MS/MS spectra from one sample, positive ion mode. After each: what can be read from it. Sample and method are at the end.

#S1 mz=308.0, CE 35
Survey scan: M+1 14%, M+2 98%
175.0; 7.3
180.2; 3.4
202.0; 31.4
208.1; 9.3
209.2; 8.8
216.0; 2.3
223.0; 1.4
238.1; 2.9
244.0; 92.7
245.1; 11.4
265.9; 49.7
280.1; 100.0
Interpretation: Likely inorganic or metal-containing ion. This scan alone may not settle the call. (p = 0.78). Elutes at 176 s.

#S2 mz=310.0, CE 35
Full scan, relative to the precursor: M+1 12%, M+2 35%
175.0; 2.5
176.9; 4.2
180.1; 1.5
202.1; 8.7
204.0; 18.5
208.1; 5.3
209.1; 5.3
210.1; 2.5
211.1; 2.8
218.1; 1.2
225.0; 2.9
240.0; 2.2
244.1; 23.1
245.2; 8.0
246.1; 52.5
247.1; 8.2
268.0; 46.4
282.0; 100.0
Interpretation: Likely inorganic or metal-containing ion. This scan alone may not settle the call. (p = 0.78). Elutes at 176 s.

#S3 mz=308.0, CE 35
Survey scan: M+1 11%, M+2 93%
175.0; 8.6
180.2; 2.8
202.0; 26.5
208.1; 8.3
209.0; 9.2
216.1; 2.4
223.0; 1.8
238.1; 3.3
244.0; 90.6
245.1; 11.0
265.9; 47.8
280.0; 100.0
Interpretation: Likely inorganic or metal-containing ion. This scan alone may not settle the call. (p = 0.78). Elutes at 177 s.

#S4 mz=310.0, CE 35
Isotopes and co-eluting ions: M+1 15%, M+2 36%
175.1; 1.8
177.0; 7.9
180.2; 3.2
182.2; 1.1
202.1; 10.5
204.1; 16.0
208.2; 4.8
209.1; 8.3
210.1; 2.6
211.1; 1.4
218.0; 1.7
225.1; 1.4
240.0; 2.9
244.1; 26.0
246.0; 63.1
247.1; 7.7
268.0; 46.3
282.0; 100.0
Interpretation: Likely inorganic or metal-containing ion. This scan alone may not settle the call. (p = 0.78). Elutes at 178 s.

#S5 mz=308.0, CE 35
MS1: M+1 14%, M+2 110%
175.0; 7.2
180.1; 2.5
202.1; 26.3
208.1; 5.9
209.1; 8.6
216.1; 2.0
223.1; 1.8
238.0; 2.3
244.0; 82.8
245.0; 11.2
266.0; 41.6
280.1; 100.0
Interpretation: Likely inorganic or metal-containing ion. This scan alone may not settle the call. (p = 0.78). Elutes at 179 s.

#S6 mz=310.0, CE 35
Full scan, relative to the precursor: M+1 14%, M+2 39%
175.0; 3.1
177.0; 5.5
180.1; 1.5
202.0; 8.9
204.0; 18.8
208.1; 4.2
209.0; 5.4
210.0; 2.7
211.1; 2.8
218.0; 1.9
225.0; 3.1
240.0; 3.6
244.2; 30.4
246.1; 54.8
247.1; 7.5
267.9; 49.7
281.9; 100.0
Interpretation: Likely inorganic or metal-containing ion. This scan alone may not settle the call. (p = 0.78). Elutes at 179 s.

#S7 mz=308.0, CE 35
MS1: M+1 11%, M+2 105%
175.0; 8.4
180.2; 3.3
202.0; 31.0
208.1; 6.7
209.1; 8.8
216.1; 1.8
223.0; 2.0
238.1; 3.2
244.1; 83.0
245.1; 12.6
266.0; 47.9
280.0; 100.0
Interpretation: Likely inorganic or metal-containing ion. This scan alone may not settle the call. (p = 0.78). Elutes at 180 s.

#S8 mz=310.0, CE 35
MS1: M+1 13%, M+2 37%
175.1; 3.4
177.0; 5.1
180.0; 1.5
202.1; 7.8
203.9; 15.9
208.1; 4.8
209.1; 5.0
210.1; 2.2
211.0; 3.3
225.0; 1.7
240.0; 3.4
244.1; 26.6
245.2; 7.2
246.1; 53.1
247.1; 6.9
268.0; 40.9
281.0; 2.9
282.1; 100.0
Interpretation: Likely inorganic or metal-containing ion. This scan alone may not settle the call. (p = 0.78). Elutes at 180 s.

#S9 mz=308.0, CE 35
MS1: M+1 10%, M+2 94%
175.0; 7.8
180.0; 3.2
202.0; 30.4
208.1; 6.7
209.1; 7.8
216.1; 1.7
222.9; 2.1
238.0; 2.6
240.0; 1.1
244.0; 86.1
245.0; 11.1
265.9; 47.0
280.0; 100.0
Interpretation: Likely inorganic or metal-containing ion. This scan alone may not settle the call. (p = 0.78). Elutes at 182 s.

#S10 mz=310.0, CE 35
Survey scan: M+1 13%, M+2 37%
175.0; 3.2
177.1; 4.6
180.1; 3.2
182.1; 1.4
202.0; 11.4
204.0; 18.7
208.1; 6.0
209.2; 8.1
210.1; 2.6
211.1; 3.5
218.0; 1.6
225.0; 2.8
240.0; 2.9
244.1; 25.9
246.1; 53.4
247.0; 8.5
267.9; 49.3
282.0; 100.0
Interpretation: Likely inorganic or metal-containing ion. This scan alone may not settle the call. (p = 0.78). Elutes at 182 s.

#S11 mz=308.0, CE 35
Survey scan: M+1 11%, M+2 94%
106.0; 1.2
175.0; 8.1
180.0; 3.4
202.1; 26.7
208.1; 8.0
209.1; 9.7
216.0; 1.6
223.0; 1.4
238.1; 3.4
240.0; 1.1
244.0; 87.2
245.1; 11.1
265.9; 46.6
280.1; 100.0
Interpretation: Likely inorganic or metal-containing ion. This scan alone may not settle the call. (p = 0.78). Elutes at 183 s.

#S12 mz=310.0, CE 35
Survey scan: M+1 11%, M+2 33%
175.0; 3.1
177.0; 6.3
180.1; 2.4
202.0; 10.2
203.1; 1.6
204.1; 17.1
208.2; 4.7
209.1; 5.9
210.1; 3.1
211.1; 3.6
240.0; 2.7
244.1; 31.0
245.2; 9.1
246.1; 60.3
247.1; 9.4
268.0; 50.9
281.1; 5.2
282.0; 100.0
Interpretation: Likely inorganic or metal-containing ion. This scan alone may not settle the call. (p = 0.78). Elutes at 183 s.

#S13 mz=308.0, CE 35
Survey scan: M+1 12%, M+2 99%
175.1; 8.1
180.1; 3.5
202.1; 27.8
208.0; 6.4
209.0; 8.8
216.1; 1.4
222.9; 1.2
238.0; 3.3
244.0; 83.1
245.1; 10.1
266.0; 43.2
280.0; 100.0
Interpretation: Likely inorganic or metal-containing ion. This scan alone may not settle the call. (p = 0.78). Elutes at 185 s.

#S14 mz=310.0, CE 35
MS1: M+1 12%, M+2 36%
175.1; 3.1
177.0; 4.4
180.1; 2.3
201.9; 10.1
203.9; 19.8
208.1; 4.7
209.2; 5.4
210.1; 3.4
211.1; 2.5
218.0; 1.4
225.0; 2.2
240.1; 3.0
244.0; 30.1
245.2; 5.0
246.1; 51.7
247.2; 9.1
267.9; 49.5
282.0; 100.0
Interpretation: Likely inorganic or metal-containing ion. This scan alone may not settle the call. (p = 0.78). Elutes at 185 s.

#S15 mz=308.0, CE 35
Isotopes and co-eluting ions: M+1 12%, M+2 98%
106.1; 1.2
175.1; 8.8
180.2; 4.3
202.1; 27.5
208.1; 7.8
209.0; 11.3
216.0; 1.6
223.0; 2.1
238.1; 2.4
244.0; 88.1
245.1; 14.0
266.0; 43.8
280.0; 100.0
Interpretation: Likely inorganic or metal-containing ion. This scan alone may not settle the call. (p = 0.78). Elutes at 186 s.

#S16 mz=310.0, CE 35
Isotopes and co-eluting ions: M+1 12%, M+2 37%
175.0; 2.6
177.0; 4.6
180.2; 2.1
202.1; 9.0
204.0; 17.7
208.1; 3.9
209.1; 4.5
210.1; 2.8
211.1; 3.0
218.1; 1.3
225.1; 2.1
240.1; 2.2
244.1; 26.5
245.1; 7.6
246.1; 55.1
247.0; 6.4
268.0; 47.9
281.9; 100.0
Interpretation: Likely inorganic or metal-containing ion. This scan alone may not settle the call. (p = 0.78). Elutes at 186 s.

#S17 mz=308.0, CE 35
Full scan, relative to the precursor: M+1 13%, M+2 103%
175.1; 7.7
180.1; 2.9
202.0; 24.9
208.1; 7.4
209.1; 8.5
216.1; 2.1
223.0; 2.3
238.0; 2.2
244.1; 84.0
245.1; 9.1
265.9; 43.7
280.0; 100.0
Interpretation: Likely inorganic or metal-containing ion. This scan alone may not settle the call. (p = 0.78). Elutes at 188 s.

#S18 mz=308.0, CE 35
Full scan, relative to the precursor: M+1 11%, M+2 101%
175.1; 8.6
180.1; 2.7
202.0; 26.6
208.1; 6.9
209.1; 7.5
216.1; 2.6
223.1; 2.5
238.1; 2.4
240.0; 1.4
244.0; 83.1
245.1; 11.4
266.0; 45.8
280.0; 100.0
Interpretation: Likely inorganic or metal-containing ion. This scan alone may not settle the call. (p = 0.78). Elutes at 189 s.

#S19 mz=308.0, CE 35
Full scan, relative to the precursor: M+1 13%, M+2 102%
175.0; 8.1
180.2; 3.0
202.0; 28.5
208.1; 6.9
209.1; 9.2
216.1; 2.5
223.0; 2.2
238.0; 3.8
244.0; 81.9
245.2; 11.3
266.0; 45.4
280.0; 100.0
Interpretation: Likely inorganic or metal-containing ion. This scan alone may not settle the call. (p = 0.78). Elutes at 190 s.

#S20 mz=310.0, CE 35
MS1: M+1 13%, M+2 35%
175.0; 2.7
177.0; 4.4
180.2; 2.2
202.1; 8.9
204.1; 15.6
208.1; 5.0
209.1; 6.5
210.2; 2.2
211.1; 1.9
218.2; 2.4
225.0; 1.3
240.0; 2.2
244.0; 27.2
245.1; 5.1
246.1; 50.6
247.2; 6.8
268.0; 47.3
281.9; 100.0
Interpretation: Likely inorganic or metal-containing ion. This scan alone may not settle the call. (p = 0.78). Elutes at 191 s.

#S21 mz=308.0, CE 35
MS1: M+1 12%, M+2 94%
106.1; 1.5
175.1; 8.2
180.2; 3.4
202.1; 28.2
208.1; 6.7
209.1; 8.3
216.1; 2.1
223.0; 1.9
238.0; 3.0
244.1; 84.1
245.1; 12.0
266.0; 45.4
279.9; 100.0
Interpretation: Likely inorganic or metal-containing ion. This scan alone may not settle the call. (p = 0.78). Elutes at 192 s.

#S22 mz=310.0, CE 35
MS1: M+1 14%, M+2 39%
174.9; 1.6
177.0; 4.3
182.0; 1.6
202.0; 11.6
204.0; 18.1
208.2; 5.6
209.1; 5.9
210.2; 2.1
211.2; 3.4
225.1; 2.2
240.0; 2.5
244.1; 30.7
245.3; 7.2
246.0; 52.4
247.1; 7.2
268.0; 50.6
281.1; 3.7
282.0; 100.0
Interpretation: Likely inorganic or metal-containing ion. This scan alone may not settle the call. (p = 0.78). Elutes at 192 s.

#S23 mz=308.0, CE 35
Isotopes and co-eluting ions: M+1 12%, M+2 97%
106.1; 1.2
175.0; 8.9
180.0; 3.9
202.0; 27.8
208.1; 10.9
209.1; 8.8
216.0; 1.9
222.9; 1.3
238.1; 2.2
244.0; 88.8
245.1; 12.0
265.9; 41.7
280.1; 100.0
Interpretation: Likely inorganic or metal-containing ion. This scan alone may not settle the call. (p = 0.78). Elutes at 193 s.

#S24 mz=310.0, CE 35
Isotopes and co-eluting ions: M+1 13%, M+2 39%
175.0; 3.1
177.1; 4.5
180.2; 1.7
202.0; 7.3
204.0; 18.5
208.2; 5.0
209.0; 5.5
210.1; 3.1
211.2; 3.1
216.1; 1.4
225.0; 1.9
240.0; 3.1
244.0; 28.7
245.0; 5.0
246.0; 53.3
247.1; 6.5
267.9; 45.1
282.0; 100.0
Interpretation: Likely inorganic or metal-containing ion. This scan alone may not settle the call. (p = 0.78). Elutes at 194 s.

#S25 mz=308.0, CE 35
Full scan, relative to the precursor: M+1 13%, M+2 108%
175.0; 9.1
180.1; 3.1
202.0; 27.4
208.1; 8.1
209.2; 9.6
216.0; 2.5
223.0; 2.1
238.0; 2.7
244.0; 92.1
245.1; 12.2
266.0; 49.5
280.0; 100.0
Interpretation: Likely inorganic or metal-containing ion. This scan alone may not settle the call. (p = 0.78). Elutes at 195 s.

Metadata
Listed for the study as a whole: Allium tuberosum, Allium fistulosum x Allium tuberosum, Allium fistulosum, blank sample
MS platform: LTQ-FT (Thermo Fisher Scientific)
Sample: cultivar: Nakamidori; tissue: leaf; organism: Allium fistulosum x Allium tuberosum
Study: Comaparaive metabolite analysis of three Allium species
